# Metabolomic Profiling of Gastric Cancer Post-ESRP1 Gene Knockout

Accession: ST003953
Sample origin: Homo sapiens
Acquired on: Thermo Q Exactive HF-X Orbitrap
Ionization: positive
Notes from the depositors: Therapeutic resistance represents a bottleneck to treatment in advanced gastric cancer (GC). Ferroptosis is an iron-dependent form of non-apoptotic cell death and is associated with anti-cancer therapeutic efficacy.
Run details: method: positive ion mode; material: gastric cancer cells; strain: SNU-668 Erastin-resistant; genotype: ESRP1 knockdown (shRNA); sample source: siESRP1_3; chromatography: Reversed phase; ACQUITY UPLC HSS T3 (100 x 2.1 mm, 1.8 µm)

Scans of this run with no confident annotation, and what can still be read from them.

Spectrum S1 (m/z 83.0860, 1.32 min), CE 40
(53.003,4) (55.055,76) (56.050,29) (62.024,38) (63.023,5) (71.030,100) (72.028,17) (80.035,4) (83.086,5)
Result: Losses from the precursor: C2H4 to 55.055. Low-mass fragments fit 55.055 C4H7+. The spectrum may be mixed.

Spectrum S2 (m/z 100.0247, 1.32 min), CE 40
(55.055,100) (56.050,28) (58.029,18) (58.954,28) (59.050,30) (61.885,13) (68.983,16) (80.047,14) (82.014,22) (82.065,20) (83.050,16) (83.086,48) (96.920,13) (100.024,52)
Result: Losses from the precursor: H2O to 82.014, CH5N to 68.983.

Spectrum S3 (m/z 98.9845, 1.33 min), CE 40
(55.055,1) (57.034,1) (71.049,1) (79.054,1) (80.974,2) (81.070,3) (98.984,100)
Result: Ion formula H4O4P+; adduct and structure open. May be an in-source fragment.
